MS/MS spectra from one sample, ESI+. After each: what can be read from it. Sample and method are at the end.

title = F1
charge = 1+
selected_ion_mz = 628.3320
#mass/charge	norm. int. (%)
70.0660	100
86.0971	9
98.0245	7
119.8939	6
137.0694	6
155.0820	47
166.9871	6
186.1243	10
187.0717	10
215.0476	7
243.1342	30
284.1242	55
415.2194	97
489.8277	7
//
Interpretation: Ion C27H46N7O10+, likely [M+H]+ of C27H45N7O10; structure open. Class: Carboxylic acids and derivatives. Observed at 407 s.
Peaks:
  70.0660 = C4H8N+
  86.0971 = C5H12N+
  98.0245 = C4H4NO2+
  155.0820 = C7H11N2O2+
  186.1243 = C8H16N3O2+
  187.0717 = C7H11N2O4+
  243.1342 = C11H19N2O4+
  284.1242 = C10H16N6O4+•
  415.2194 = C18H31N4O7+

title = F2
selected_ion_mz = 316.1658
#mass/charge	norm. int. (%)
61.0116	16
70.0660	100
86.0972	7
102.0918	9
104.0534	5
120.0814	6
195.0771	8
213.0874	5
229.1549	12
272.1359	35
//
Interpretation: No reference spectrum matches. No formula scored well. By mass alone: 120.0814 C8H10N+, 102.0918 C5H12NO+, 86.0972 C5H12N+. Observed at 427 s.

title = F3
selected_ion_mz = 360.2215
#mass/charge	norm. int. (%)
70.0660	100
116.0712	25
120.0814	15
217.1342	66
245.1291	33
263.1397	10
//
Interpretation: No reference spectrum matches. No formula scored well. By mass alone: 120.0814 C8H10N+, 116.0712 C5H10NO2+. Observed at 434 s.

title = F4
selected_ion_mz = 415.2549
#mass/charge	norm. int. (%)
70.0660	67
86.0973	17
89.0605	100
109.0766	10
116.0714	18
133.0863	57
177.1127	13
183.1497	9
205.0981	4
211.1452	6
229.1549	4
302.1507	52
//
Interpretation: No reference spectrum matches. No formula scored well. By mass alone: 133.0863 C6H13O3+, 116.0714 C5H10NO2+, 109.0766 C6H9N2+, 89.0605 C4H9O2+. Observed at 434 s.

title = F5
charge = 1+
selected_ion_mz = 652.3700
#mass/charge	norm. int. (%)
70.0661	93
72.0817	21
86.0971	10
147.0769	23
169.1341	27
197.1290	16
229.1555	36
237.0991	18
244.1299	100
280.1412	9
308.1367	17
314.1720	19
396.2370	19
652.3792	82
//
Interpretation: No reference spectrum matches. No formula scored well. By mass alone: 169.1341 C9H17N2O+, 147.0769 C5H11N2O3+, 86.0971 C5H12N+. Observed at 442 s.

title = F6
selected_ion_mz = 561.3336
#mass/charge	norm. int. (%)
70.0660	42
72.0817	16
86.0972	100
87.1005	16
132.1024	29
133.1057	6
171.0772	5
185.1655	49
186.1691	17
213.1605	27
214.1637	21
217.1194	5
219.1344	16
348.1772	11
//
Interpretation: Ion C25H46N5O9+, likely [M+H]+ of C25H45N5O9; structure open. Class: Carboxylic acids and derivatives. The selected precursor is its M+1 isotope peak. Observed at 447 s.

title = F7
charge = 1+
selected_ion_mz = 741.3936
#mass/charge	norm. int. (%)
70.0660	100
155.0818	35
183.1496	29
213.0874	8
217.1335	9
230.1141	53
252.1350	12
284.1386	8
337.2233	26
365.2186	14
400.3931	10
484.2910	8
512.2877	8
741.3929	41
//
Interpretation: Ion C36H53N8O9+, likely [M+H]+ of C36H52N8O9; structure open. This scan alone may not settle the call. Observed at 450 s.
Candidates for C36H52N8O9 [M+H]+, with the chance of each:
  CCC(C)C(NC(=O)C1CCCN1C(=O)CNC(=O)C1CCCN1C(=O)C(N)Cc1ccccc1)C(=O)N1CCCC1C(=O)NC(CC(N)=O)C(=O)O 0.32
  not listed 0.68
Peaks:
  70.0660 = C4H8N+
  155.0818 = C7H11N2O2+
  183.1496 = C10H19N2O+
  213.0874 = C9H13N2O4+
  217.1335 = C13H17N2O+
  230.1141 = C9H16N3O4+
  252.1350 = C12H18N3O3+
  337.2233 = C16H33O7+
  365.2186 = C17H33O8+
  741.3929 = C36H53N8O9+ precursor

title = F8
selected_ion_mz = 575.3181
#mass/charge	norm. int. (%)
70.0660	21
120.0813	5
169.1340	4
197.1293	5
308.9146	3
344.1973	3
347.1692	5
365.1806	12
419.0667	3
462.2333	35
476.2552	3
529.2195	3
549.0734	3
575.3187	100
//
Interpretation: Ion C26H44N6NaO7+, likely [M+Na]+ of C26H44N6O7; structure open. This scan alone may not settle the call. Observed at 451 s.
Peaks:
  70.0660 = C4H8N+
  120.0813 = C8H10N+
  169.1340 = C9H17N2O+
  197.1293 = C10H17N2O2+
  347.1692 = C12H23N6O6+
  365.1806 = C15H26N4NaO5+
  462.2333 = C20H33N5NaO6+
  575.3187 = C26H44N6NaO7+ precursor

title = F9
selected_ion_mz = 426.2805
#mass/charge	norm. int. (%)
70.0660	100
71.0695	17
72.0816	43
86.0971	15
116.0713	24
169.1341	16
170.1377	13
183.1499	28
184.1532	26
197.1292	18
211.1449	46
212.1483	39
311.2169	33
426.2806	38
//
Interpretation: Ion C21H37N4O5+, likely [M+H]+ of C21H36N4O5; structure open. The selected precursor is its M+1 isotope peak. Observed at 451 s.

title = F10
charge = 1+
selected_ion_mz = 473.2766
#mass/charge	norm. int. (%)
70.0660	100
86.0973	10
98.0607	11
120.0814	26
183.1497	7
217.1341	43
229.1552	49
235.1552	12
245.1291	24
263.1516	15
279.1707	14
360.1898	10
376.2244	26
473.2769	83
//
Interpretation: Ion C25H37N4O5+, likely [M+H]+ of C25H36N4O5; structure open. Class: Polypeptides. Observed at 457 s.
Candidates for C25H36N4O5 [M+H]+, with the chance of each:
  CCC(C)C(NC(=O)C1CCCN1C(=O)C(Cc1ccccc1)NC(=O)C1CCCN1)C(=O)O (in silico) 0.16
  CC(C)CC(NC(=O)C1CCCN1C(=O)C(Cc1ccccc1)NC(=O)C1CCCN1)C(=O)O (in silico) 0.05
  not listed 0.79
Peaks:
  70.0660 = C4H8N+
  86.0973 = C5H12N+
  98.0607 = C5H8NO+
  120.0814 = C8H10N+
  183.1497 = C10H19N2O+
  217.1341 = C13H17N2O+
  229.1552 = C11H21N2O3+
  235.1552 = C11H23O5+
  245.1291 = C14H17N2O2+
  263.1516 = C13H19N4O2+
  279.1707 = C15H23N2O3+
  376.2244 = C20H30N3O4+
  473.2769 = C25H37N4O5+ precursor

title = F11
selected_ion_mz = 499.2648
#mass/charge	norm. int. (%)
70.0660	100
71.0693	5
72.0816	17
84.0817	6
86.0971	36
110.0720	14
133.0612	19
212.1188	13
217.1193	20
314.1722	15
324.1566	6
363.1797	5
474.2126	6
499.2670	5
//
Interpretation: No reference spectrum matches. No formula scored well. By mass alone: 110.0720 C5H8N3+, 86.0971 C5H12N+. Observed at 468 s.

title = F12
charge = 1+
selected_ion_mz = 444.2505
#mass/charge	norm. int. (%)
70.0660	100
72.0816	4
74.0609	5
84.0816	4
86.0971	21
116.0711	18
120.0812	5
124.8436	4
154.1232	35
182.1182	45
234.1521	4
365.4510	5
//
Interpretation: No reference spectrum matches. No formula scored well. By mass alone: 154.1232 C9H16NO+, 120.0812 C8H10N+, 116.0711 C5H10NO2+, 86.0971 C5H12N+. Observed at 476 s.

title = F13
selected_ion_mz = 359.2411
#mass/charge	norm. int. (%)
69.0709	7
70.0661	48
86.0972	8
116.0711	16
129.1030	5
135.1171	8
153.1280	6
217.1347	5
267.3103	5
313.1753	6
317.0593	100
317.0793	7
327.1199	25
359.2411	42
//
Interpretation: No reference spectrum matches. No formula scored well. By mass alone: 153.1280 C10H17O+, 135.1171 C10H15+, 116.0711 C5H10NO2+, 86.0972 C5H12N+. Observed at 480 s.

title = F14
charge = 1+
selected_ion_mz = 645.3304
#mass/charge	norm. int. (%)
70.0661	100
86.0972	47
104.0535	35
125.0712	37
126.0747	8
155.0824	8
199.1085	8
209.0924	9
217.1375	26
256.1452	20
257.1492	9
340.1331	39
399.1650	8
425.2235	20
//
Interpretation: Tentative composition C28H49N6O9S+. This scan alone may not settle the call. Observed at 483 s.
Candidates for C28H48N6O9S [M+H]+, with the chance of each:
  CCC(C)C(NC(=O)C(CCSC)NC(=O)C1CCCN1C(=O)C(N)CCC(=O)O)C(=O)NCC(=O)NC(C(=O)O)C(C)C 0.19
  CSCCC(NC(=O)C1CCCN1C(=O)C(N)CCC(=O)O)C(=O)NC(CC(C)C)C(=O)NCC(=O)NC(C(=O)O)C(C)C (in silico) 0.03
  not listed 0.78
Peaks:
  70.0661 = C4H8N+
  86.0972 = C5H12N+
  104.0535 = C4H10NS+
  125.0712 = C6H9N2O+
  155.0824 = C7H11N2O2+
  199.1085 = C9H15N2O3+
  209.0924 = C10H13N2O3+
  217.1375 = C10H21N2OS+
  425.2235 = C20H33N4O4S+

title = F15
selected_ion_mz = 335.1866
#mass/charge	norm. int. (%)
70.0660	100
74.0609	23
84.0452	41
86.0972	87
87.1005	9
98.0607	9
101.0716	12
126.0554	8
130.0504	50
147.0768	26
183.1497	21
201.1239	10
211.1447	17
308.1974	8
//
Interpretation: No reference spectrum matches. No formula scored well. By mass alone: 147.0768 C5H11N2O3+, 130.0504 C5H8NO3+, 126.0554 C6H8NO2+, 101.0716 C4H9N2O+, 98.0607 C5H8NO+, 86.0972 C5H12N+, 84.0452 C4H6NO+. Observed at 494 s.

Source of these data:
Source: Bacillus amyloliquefaciens
Acquired on: Q Exactive
Preparation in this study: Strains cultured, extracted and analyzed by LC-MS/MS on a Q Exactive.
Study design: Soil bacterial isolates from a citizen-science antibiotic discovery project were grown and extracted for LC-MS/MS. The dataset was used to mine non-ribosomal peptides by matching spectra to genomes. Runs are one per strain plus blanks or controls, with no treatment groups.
Strain: GZYCT-4
Title: Tiny Earth JGI strains Batch 1
